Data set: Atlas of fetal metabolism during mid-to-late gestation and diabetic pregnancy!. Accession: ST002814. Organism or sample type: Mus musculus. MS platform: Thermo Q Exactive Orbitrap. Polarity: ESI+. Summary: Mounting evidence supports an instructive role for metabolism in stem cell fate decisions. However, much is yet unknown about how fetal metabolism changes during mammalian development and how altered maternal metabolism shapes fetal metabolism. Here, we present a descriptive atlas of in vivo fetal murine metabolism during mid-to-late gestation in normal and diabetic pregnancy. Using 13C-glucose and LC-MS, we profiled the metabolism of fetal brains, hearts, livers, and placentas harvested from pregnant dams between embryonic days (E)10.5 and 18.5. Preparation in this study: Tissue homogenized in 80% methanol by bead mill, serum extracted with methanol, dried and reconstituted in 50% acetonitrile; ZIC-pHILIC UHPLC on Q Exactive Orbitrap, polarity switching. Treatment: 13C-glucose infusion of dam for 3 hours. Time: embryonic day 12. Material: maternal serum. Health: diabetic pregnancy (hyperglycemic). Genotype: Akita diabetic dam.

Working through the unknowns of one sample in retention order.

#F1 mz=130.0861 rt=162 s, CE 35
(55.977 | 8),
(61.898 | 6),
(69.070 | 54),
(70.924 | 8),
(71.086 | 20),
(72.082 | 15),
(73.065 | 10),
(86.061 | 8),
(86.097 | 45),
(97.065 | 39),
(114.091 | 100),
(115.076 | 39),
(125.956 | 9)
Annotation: Precursor loses CO2 to 86.097. Fragment formulas: 86.097 C5H12N+, 71.086 C5H11+, 69.070 C5H9+. Tentative composition C6H12NO2+.

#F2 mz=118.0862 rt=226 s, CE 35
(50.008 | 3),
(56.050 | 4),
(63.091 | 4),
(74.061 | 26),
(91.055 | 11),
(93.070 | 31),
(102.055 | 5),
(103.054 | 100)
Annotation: Fragment formulas: 102.055 C4H8NO2+, 74.061 C3H8NO+, 56.050 C3H6N+. The ion is C5H12NO2+. Some main peaks are unassigned, so the spectrum may be mixed.

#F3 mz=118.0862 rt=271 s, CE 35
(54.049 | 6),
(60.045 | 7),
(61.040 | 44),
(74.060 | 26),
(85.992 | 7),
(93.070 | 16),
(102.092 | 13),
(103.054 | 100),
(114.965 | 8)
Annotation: The ion is C5H12NO2+. A better scan would help confirm this. Some main peaks are unassigned, so the spectrum may be mixed.

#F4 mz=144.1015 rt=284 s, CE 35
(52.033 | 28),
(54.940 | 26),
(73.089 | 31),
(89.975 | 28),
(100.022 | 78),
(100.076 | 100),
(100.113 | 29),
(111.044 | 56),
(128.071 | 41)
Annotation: Precursor loses CO2 to 100.113. Fragment formulas: 128.071 C6H10NO2+, 100.076 C5H10NO+. Tentative composition C7H14NO2+. Some main peaks are unassigned, so the spectrum may be mixed.

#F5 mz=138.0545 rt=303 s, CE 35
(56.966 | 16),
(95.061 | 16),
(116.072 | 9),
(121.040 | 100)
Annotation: Tentative composition C7H8NO2+. Some main peaks are unassigned, so the spectrum may be mixed.

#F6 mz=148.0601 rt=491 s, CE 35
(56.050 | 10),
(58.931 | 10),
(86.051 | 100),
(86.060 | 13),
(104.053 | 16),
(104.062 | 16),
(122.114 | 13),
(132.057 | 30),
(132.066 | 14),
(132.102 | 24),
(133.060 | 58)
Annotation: Main product ions: 86.060 C4H8NO+, 56.050 C3H6N+. The ion is C5H10NO4+. Some main peaks are unassigned, so the spectrum may be mixed.

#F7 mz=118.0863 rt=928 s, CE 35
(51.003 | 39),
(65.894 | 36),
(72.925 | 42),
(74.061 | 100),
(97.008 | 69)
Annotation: The ion is C5H12NO2+. Some main peaks are unassigned, so the spectrum may be mixed.

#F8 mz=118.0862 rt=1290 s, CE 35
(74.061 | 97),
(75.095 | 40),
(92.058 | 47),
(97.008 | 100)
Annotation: The ion is C5H12NO2+. Some main peaks are unassigned, so the spectrum may be mixed.

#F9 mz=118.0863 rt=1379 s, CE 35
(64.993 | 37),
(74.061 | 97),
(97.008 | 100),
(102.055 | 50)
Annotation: Fragment formulas: 102.055 C4H8NO2+, 74.061 C3H8NO+. The ion is C5H12NO2+. Estimated probability 0.93.

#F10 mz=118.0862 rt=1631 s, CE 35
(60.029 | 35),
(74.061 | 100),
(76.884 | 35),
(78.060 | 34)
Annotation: The ion is C5H12NO2+. Some main peaks are unassigned, so the spectrum may be mixed.
